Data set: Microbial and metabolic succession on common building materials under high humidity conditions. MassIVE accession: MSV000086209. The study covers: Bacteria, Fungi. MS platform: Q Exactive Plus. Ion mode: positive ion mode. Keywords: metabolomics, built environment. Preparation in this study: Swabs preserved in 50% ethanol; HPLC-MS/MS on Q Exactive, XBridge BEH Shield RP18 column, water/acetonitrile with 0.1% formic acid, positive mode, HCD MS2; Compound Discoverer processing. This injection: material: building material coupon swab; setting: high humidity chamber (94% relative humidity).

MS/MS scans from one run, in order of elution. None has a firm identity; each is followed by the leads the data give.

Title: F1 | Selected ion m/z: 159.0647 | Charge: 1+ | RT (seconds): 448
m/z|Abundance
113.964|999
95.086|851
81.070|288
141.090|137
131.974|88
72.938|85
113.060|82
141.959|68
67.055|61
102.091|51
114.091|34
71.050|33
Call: Composition C7H11O4+; not identified further. Another ion of the same compound would help confirm this.

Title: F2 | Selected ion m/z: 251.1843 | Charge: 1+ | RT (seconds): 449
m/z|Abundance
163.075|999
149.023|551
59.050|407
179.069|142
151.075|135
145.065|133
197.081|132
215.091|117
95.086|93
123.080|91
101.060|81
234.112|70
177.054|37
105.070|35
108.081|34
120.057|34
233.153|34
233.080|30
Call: Ion formula probably C12H27O5+. This scan alone may not settle the call. Much of the strong signal is not assigned to this ion.

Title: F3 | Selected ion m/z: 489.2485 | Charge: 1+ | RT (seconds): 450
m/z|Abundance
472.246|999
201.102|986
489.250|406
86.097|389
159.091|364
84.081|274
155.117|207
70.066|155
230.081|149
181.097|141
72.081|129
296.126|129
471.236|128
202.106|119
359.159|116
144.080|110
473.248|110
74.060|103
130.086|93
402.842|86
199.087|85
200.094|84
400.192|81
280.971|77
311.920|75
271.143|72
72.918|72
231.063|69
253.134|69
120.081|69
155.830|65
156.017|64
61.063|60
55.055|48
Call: By mass alone: 159.091 C10H11N2+, 144.080 C10H10N+, 120.081 C8H10N+, 86.097 C5H12N+, 84.081 C5H10N+, 74.060 C3H8NO+, 72.081 C4H10N+, 70.066 C4H8N+. Often a marker: 159.091 (tryptophan immonium), 86.097 (leucine or isoleucine immonium), 84.081 (lysine or pipecolate immonium); isomers are possible. Tentative formulas, best first: C28H33N4O4+ 0.12. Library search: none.

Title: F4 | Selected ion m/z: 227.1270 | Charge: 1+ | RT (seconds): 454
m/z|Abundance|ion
210.127|999|
121.101|858|C9H13+ (C3H6O4 lost)
191.106|641|C12H15O2+ (2 H2O lost)
107.086|553|C8H11+ (C4H8O4 lost)
149.096|524|C10H13O+ (C2H6O3 lost)
93.070|485|C7H9+ (C5H10O4 lost)
163.111|465|C11H15O+ (CH2O2 + H2O lost)
167.106|437|C10H15O2+ (C2H4O2 lost)
209.116|435|C12H17O3+ (H2O lost)
171.091|426|
123.080|405|C8H11O+ (C4H8O3 lost)
145.101|338|C11H13+ (CH6O4 lost)
81.070|301|C6H9+ (C6H10O4 lost)
109.101|300|C8H13+ (C4H6O4 lost)
114.091|294|
185.116|286|C10H17O3+ (C2H2O lost)
151.111|285|C10H15O+ (C2H4O3 lost)
79.055|275|C6H7+ (C6H12O4 lost)
149.060|245|C9H9O2+ (C3H10O2 lost)
125.096|233|C8H13O+ (C4H6O3 lost)
135.117|229|C10H15+ (C2H4O4 lost)
193.085|227|C11H13O3+ (CH6O lost)
133.101|218|C10H13+ (C2H6O4 lost)
85.029|212|C4H5O2+ (C8H14O2 lost)
95.086|212|C7H11+ (C5H8O4 lost)
105.070|210|C8H9+ (C4H10O4 lost)
111.081|208|C7H11O+ (C5H8O3 lost)
181.122|204|C11H17O2+ (CH2O2 lost)
119.086|203|C9H11+ (C3H8O4 lost)
131.085|203|C10H11+ (C2H8O4 lost)
97.065|202|C6H9O+ (C6H10O3 lost)
209.044|196|
91.055|178|C7H7+ (C5H12O4 lost)
135.080|177|C9H11O+ (C3H8O3 lost)
163.075|177|C10H11O2+ (C2H8O2 lost)
139.111|177|C9H15O+ (C3H4O3 lost)
Call: Likely formula C12H18O4 ([M+H]+, ion C12H19O4+). (p = 0.94)

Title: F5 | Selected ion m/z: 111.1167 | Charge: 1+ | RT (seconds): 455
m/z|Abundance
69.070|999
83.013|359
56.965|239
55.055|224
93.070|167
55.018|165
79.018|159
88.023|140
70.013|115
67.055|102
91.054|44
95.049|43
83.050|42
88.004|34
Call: Composition C8H15+; not identified further. This scan alone may not settle the call.

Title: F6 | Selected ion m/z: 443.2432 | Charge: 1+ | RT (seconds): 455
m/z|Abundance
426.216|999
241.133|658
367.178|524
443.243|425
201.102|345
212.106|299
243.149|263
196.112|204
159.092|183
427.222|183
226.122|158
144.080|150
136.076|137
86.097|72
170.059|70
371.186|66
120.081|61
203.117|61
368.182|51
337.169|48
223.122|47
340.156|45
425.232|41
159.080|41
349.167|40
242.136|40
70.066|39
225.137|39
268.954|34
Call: Tentative formulas, best first: C27H31N4O2+ 0.60. The first would be C27H30N4O2 as [M+H]+. Under C27H31N4O2+: assigned ions: 426.216 C27H28N3O2+, 425.232 C27H29N4O+, 371.186 C23H23N4O+, 367.178 C25H23N2O+, 337.169 C24H21N2+, 243.149 C15H19N2O+, 241.133 C15H17N2O+, 226.122 C15H16NO+, 223.122 C15H15N2+, 212.106 C14H14NO+, 203.117 C12H15N2O+, 201.102 C12H13N2O+, 196.112 C14H14N+, 170.059 C11H8NO+, 159.092 C10H11N2+, 159.080 C11H11O+, 144.080 C10H10N+, 136.076 C8H10NO+, 120.081 C8H10N+, 86.097 C5H12N+. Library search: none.

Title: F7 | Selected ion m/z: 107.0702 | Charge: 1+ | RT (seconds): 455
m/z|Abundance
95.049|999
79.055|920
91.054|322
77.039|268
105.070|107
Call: Composition C4H11O3+; not identified further. This scan alone may not settle the call.

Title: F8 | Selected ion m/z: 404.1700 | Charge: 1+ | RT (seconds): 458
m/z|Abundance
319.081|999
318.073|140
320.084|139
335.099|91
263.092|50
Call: Tentative formulas, best first: C21H26NO7+ 0.25. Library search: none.

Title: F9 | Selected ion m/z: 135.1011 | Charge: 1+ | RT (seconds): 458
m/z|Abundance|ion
73.065|999|C4H9O+ (piece *CCOCC)
89.060|187|C4H9O2+ (C2H6O lost)
107.086|66|
107.049|59|
59.050|34|
93.070|34|
Call: Likely 2-(2-Ethoxyethoxy)ethanol, CCOCCOCCO (C6H14O3, [M+H]+). Likely class: Organooxygen compounds. (p = 0.80).
Candidates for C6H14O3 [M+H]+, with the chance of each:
2-(2-Ethoxyethoxy)ethanol, CCOCCOCCO 80%
something else 20%

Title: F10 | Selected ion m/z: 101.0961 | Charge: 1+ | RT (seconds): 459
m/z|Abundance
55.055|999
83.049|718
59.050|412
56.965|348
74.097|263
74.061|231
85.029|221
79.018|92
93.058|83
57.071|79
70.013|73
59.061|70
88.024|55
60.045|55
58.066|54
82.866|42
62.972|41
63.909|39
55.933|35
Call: Ion formula probably C6H13O+. This scan alone may not settle the call.

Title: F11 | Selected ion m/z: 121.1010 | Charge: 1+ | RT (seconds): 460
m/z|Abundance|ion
93.070|999|C7H9+ (C2H4 lost)
121.101|801|precursor
79.018|661|
79.055|470|C6H7+ (C3H6 lost)
88.023|374|
56.965|354|
105.070|354|C8H9+ (CH4 lost)
91.054|260|C7H7+ (C2H6 lost)
95.049|195|
70.013|165|
84.960|126|
59.050|125|
67.055|56|C5H7+ (C4H6 lost)
94.065|50|
103.055|48|
65.039|39|
119.085|37|
90.022|35|
94.073|32|
Call: Composition C9H13+; not identified further. This scan alone may not settle the call. (p = 0.95).
Candidates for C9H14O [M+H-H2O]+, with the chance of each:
2-methylocta-3,5,7-trien-2-ol, C=CC=CC=CC(C)(C)O 7%
Isophorone, CC1=CC(=O)CC(C)(C)C1 7%
something else 86%

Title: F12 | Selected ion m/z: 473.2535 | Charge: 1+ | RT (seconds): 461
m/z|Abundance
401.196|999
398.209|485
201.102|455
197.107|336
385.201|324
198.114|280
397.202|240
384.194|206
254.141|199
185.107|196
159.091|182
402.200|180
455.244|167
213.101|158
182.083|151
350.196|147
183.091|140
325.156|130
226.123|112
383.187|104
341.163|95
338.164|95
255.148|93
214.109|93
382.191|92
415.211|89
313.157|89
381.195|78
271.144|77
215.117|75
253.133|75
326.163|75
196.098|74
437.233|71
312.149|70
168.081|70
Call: Mass differences fit H2O to 455.244. By mass alone: 159.091 C10H11N2+. Often a marker: 159.091 (tryptophan immonium); isomers are possible. No confident formula. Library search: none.

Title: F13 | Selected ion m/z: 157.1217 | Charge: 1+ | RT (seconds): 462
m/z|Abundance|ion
111.044|999|
69.070|683|C5H9+ (C4H8O2 lost)
97.065|540|C6H9O+ (C3H8O lost)
139.111|491|C9H15O+ (H2O lost)
121.101|482|C9H13+ (2 H2O lost)
93.070|473|C7H9+ (C2H8O2 lost)
111.080|426|C7H11O+ (C2H6O lost)
95.086|341|C7H11+ (C2H6O2 lost)
139.075|325|
83.086|289|C6H11+ (C3H6O2 lost)
97.101|259|C7H13+ (C2H4O2 lost)
55.055|258|C4H7+ (C5H10O2 lost)
139.038|252|
56.965|244|
81.070|243|C6H9+ (C3H8O2 lost)
106.992|224|
83.013|213|
102.092|183|
115.964|160|
83.049|126|C5H7O+ (C4H10O lost)
109.101|116|C8H13+ (CH4O2 lost)
67.055|112|C5H7+ (C4H10O2 lost)
111.117|79|C8H15+ (CH2O2 lost)
125.002|74|
68.998|73|
95.049|66|C6H7O+ (C3H10O lost)
79.054|65|C6H7+ (C3H10O2 lost)
111.968|59|
116.071|58|
71.049|58|C4H7O+ (C5H10O lost)
69.034|53|C4H5O+ (C5H12O lost)
97.029|53|
133.049|50|
88.076|50|
78.997|49|
140.115|44|
Call: Likely formula C9H16O2 ([M+H]+, ion C9H17O2+). (p = 0.93).
Candidates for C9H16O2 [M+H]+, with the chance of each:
Delta-nonalactone, CCCCC1CCCC(=O)O1 11%
Hept-trans-2-en-1-yl acetate, CCCCC=CCOC(C)=O 7%
Allyl hexanoate, C=CCOC(=O)CCCCC 7%
hex-2-en-1-yl propanoate, CCCC=CCOC(=O)CC 4%
something else 71%

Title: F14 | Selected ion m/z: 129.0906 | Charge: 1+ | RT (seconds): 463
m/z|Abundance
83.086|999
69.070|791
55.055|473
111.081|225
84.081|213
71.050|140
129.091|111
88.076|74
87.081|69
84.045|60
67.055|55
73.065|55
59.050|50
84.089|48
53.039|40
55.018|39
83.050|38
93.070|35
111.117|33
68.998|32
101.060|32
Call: Mass differences fit H2O to 111.081, CH2O2 to 83.086, C2H4O2 to 69.070. By mass alone: 111.081 C7H11O+, 88.076 C4H10NO+, 87.081 C5H11O+, 84.081 C5H10N+, 84.045 C4H6NO+, 83.086 C6H11+, 73.065 C4H9O+, 71.050 C4H7O+, 69.070 C5H9+, 67.055 C5H7+, 59.050 C3H7O+. Often a marker: 84.081 (lysine or pipecolate immonium); isomers are possible. No confident formula. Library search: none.

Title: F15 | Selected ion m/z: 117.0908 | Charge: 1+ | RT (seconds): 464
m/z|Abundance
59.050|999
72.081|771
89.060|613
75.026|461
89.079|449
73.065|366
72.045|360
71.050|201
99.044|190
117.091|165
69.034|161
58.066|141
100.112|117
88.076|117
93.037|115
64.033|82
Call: Composition C6H13O2+; not identified further.

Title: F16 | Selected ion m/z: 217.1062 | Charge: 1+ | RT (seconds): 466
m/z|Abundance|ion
69.070|999|C5H9+ (C5H8O5 lost)
155.070|782|C8H11O3+ (C2H6O2 lost)
173.080|707|C8H13O4+ (C2H4O lost)
217.106|643|precursor
111.117|587|C8H15+ (C2H2O5 lost)
111.044|482|C6H7O2+ (C4H10O3 lost)
153.091|445|C9H13O2+ (CH2O2 + H2O lost)
172.133|361|
181.085|319|C10H13O3+ (2 H2O lost)
181.121|282|
107.086|259|C8H11+ (C2H6O5 lost)
135.080|254|C9H11O+ (CH6O4 lost)
199.096|215|C10H15O4+ (H2O lost)
95.086|195|C7H11+ (C3H6O5 lost)
88.112|191|
109.101|184|C8H13+ (C2H4O5 lost)
89.060|169|C4H9O2+ (C6H8O3 lost)
135.116|159|
121.101|141|C9H13+ (CH4O5 lost)
125.096|132|C8H13O+ (C2H4O4 lost)
83.049|129|C5H7O+ (C5H10O4 lost)
157.101|123|
119.085|117|C9H11+ (CH6O5 lost)
81.070|111|C6H9+ (C4H8O5 lost)
55.055|99|C4H7+ (C6H10O5 lost)
171.116|73|
165.091|72|
93.070|68|C7H9+ (C3H8O5 lost)
67.055|68|C5H7+ (C5H10O5 lost)
129.055|65|C6H9O3+ (C4H8O2 lost)
137.096|64|C9H13O+ (CH4O4 lost)
131.085|64|
101.060|63|C5H9O2+ (C5H8O3 lost)
145.100|60|
199.112|60|
155.106|60|C9H15O2+ (CH2O3 lost)
Call: Ion formula probably C10H17O5+. (p = 0.83)
